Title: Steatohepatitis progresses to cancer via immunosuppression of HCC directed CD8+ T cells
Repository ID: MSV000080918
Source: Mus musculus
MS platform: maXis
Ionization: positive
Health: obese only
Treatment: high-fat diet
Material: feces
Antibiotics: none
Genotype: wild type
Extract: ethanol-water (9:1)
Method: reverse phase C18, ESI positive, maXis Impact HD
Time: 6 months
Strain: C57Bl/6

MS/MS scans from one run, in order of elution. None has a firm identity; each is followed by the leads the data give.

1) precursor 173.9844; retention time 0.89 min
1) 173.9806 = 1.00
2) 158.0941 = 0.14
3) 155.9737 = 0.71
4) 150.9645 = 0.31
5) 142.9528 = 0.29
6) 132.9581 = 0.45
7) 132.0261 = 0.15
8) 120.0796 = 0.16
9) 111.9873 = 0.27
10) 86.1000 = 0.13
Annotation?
Reads as inorganic or metal-containing ion. (p = 0.80)

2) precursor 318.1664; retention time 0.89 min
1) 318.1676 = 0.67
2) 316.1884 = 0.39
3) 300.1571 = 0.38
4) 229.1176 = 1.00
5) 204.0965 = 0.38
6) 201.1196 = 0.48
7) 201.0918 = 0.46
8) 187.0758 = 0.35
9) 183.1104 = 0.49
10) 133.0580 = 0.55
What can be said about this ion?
Tentative composition C13H24N3O6+. This spectrum alone may not be enough to confirm it.

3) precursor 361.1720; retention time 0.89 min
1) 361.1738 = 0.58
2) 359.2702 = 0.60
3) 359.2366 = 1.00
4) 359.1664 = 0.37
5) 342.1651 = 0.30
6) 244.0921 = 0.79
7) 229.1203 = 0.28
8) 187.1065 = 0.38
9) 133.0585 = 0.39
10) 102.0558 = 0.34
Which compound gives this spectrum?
Tentative composition C14H25N4O7+. A better scan would help confirm this.

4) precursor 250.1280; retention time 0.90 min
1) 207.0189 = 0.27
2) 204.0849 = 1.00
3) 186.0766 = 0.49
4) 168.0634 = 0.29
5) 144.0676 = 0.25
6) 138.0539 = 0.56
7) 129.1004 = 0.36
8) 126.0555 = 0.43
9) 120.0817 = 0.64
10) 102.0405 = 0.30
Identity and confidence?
Ion formula C10H20NO6+; adduct and structure open. A better scan would help confirm this.

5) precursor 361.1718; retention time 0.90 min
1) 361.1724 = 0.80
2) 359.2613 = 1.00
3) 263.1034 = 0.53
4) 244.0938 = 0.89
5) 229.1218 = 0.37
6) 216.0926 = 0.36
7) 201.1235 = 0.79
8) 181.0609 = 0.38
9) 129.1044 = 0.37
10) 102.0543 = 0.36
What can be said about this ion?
Tentative composition C14H25N4O7+. A better scan would help confirm this. (p = 0.72).
Peak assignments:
m/z 102.0543 C4H8NO2+
m/z 181.0609 C8H9N2O3+
m/z 201.1235 C9H17N2O3+
m/z 229.1218 C13H15N3O+•
m/z 244.0938 C9H14N3O5+
m/z 263.1034 C13H15N2O4+
m/z 361.1724 precursor
Chance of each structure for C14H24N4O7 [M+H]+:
Leu-Asp-Asn, CC(C)CC(N)C(=O)NC(CC(=O)O)C(=O)NC(CC(N)=O)C(=O)O: 6%
Ile-Asp-Asn, CCC(C)C(N)C(=O)NC(CC(=O)O)C(=O)NC(CC(N)=O)C(=O)O: 4%
Val-Glu-Asn, CC(C)C(N)C(=O)NC(CCC(=O)O)C(=O)NC(CC(N)=O)C(=O)O: 3%
none of these: 87%

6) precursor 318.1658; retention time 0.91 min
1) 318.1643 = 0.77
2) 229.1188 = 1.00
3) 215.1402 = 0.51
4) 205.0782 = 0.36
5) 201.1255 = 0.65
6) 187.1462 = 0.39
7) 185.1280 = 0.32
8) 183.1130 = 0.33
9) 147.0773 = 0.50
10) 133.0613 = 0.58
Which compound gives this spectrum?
Candidate ion formulas, none certain: C13H24N3O6+ (64% of fragment height).

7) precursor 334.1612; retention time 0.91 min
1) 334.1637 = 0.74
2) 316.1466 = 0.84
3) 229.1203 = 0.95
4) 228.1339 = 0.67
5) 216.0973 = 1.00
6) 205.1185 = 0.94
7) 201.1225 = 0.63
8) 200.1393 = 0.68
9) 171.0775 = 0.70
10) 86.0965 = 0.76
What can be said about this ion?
Precursor loses C5H7NO3 to 205.1185. Fragments with one fitting formula: 86.0965 C5H12N+. Candidate ion formulas, none certain: C13H24N3O7+ (47% of fragment height).

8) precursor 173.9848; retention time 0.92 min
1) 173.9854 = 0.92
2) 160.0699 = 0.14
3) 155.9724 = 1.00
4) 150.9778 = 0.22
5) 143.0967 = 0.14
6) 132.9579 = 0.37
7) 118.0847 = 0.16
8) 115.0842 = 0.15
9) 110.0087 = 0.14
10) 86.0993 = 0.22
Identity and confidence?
Tentative composition C5H4NO4S+. A better scan would help confirm this.

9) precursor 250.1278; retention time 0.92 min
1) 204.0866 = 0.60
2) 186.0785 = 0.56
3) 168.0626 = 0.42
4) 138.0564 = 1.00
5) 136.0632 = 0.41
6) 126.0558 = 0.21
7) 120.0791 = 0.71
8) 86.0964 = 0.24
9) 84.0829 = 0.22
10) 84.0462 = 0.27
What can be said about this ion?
Ion formula C10H20NO6+; adduct and structure open. A better scan would help confirm this.

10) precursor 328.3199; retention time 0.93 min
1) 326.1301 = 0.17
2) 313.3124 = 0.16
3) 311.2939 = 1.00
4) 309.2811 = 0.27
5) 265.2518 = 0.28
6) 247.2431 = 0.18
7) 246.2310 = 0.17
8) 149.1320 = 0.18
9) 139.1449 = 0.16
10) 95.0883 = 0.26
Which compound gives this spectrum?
Tentative composition C20H42NO2+.

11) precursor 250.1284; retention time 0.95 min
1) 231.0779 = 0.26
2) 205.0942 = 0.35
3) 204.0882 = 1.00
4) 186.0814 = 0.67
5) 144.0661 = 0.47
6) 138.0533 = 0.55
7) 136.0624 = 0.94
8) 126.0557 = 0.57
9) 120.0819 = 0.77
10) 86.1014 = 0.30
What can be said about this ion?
Ion formula C10H20NO6+; adduct and structure open. A better scan would help confirm this.

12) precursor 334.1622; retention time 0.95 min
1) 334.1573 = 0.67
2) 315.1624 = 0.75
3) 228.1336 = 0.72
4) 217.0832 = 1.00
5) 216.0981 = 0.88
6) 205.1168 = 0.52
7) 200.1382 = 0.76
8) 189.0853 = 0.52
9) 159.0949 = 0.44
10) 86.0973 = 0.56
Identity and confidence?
Fragments with one fitting formula: 86.0973 C5H12N+.

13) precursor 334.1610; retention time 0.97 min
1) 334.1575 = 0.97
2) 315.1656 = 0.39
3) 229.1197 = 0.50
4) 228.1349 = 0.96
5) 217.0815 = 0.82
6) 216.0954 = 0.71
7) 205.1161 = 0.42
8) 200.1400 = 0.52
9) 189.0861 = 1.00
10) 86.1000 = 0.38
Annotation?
Tentative composition C13H24N3O7+. A better scan would help confirm this.

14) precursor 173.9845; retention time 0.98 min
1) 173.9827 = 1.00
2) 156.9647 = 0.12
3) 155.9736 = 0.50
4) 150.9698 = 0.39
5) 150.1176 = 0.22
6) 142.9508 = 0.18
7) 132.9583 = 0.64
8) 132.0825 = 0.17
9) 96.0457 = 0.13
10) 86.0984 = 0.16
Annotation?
Precursor loses H2O to 155.9736.

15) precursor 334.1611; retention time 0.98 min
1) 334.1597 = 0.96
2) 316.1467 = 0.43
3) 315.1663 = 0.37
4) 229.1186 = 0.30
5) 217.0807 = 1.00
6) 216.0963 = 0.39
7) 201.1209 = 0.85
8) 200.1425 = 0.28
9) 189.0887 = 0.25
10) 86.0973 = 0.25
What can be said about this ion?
Tentative composition C13H24N3O7+. A better scan would help confirm this.

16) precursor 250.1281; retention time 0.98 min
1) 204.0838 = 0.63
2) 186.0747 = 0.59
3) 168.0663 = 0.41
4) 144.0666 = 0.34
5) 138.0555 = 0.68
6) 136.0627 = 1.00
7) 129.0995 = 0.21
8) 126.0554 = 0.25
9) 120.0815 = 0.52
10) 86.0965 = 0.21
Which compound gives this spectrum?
Ion formula C10H20NO6+; adduct and structure open. A better scan would help confirm this.

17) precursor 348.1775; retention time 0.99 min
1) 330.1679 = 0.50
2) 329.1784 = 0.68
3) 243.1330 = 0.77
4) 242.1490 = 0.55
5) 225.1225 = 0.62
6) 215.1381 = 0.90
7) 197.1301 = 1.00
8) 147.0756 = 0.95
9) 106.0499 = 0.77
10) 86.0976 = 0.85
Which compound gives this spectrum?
Precursor loses H2O to 330.1679. Fragments with one fitting formula: 106.0499 C3H8NO3+.

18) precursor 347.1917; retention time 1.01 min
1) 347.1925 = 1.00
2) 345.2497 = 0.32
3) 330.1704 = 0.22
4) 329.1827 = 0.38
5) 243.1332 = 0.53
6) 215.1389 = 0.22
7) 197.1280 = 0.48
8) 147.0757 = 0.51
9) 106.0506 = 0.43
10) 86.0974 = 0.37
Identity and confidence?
Tentative composition C14H27N4O6+. (p = 0.65).
Peak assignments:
m/z 86.0974 C5H12N+
m/z 106.0506 C3H8NO3+
m/z 147.0757 C5H11N2O3+
m/z 197.1280 C10H17N2O2+
m/z 215.1389 C10H19N2O3+
m/z 243.1332 C11H19N2O4+
m/z 329.1827 C14H25N4O5+
m/z 347.1925 precursor
Chance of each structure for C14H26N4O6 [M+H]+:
Gln-Ile-Ser, CCC(C)C(NC(=O)C(N)CCC(N)=O)C(=O)NC(CO)C(=O)O: 10%
none of these: 90%

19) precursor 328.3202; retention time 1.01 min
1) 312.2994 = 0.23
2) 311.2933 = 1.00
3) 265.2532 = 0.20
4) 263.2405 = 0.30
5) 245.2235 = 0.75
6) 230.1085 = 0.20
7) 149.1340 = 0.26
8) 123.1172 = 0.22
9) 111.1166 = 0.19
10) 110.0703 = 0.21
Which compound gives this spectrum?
Ion formula C20H42NO2+; adduct and structure open. Some main peaks are unassigned, so the spectrum may be mixed.

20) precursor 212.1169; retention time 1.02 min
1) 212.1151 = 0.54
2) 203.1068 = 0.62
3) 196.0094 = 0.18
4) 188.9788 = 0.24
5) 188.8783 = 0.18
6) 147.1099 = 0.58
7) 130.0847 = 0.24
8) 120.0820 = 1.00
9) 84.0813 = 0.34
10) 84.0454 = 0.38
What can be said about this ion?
Fragments with one fitting formula: 84.0813 C5H10N+.

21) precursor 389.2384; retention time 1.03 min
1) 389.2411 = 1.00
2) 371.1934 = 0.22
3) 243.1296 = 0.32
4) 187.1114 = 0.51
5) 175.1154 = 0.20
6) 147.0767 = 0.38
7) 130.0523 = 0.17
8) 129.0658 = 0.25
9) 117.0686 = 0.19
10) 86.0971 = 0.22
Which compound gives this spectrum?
Fragments with one fitting formula: 147.0767 C5H11N2O3+, 129.0658 C5H9N2O2+, 86.0971 C5H12N+.

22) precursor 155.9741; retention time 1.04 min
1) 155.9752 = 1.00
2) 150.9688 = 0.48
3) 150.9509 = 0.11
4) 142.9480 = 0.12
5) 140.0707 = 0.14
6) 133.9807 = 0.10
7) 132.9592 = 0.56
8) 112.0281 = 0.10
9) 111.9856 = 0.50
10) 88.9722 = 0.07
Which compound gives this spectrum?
Reads as inorganic or metal-containing ion. (p = 0.80)

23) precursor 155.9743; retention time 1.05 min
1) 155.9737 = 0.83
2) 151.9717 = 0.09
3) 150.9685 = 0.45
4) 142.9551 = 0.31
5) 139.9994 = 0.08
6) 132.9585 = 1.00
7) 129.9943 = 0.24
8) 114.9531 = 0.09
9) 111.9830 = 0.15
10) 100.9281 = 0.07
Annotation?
Reads as inorganic or metal-containing ion. (p = 0.80)

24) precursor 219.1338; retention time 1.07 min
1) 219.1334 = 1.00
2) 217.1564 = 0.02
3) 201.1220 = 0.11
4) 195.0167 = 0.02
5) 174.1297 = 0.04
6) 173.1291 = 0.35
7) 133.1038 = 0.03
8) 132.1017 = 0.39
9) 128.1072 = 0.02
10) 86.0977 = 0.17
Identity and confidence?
C9H19N2O4+; most likely C9H18N2O4 as [M+H]+. No structure assigned. Likely class: Carboxylic acids and derivatives. A better scan would help confirm this. (p = 0.93).
Peak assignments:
m/z 128.1072 C7H14NO+
m/z 132.1017 C6H14NO2+
m/z 173.1291 C8H17N2O2+
m/z 219.1334 precursor
Chance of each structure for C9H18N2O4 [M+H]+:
Serylleucine, CC(C)CC(NC(=O)C(N)CO)C(=O)O: 31%
Ser-Ile, CCC(C)C(NC(=O)C(N)CO)C(=O)O: 8%
none of these: 61%

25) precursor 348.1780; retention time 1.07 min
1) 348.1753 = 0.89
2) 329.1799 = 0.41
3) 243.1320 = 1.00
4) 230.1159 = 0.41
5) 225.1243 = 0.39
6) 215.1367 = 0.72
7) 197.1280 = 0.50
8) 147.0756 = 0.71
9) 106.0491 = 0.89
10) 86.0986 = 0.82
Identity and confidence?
No annotation.

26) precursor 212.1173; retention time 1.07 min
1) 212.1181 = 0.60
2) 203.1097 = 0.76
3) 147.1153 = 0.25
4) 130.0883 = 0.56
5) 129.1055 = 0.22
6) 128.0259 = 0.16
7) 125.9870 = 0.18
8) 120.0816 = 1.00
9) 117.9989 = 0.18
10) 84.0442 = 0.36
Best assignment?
Fragments with one fitting formula: 120.0816 C8H10N+.

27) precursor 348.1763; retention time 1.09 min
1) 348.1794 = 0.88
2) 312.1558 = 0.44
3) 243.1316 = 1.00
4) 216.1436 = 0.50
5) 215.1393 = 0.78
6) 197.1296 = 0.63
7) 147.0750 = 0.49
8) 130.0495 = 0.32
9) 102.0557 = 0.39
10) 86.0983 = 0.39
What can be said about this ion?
Precursor loses 2 H2O to 312.1558. Fragments with one fitting formula: 130.0495 C5H8NO3+, 102.0557 C4H8NO2+.

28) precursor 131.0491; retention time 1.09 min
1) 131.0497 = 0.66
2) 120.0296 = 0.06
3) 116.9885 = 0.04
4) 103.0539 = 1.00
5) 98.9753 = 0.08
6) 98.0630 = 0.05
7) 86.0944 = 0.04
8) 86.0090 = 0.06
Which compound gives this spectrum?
Ion formula C9H7O+; adduct and structure open. A better scan would help confirm this. (p = 0.98).
Peak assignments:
m/z 103.0539 C8H7+
m/z 131.0497 precursor
Chance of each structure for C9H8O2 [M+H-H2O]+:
Cinnamic acid, O=C(O)C=Cc1ccccc1: 30%
none of these: 70%

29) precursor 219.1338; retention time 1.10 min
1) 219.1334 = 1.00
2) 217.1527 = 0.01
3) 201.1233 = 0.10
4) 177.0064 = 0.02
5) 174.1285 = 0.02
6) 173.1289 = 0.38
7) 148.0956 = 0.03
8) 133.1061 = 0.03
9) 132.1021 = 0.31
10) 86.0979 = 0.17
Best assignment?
C9H19N2O4+; most likely C9H18N2O4 as [M+H]+. No structure assigned. Likely class: Carboxylic acids and derivatives. A better scan would help confirm this. (p = 0.93).
Peak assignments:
m/z 132.1021 C6H14NO2+
m/z 173.1289 C8H17N2O2+
m/z 201.1233 C9H17N2O3+
m/z 219.1334 precursor
Chance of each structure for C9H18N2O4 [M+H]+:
Serylleucine, CC(C)CC(NC(=O)C(N)CO)C(=O)O: 31%
Ser-Ile, CCC(C)C(NC(=O)C(N)CO)C(=O)O: 8%
none of these: 61%

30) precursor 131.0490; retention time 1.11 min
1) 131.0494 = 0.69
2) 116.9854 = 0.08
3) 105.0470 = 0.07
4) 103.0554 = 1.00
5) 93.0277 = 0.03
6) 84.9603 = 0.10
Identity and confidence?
Tentative composition C9H7O+.
